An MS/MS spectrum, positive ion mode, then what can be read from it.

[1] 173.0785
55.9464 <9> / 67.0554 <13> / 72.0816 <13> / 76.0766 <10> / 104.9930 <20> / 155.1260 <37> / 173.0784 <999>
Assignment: Unassigned. The spectrum may be mixed. Eluted at 0.2 min.

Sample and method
Organism or sample type: Homo sapiens
MS platform: Thermo Scientific Q Exactive Orbitrap
Time: 6 months after transplantation
Method: lipidomics positive mode
Clinical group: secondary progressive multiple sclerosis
Material: cerebrospinal fluid
Treatment: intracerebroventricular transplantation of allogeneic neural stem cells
Sample metadata: time group: FU6
Dataset: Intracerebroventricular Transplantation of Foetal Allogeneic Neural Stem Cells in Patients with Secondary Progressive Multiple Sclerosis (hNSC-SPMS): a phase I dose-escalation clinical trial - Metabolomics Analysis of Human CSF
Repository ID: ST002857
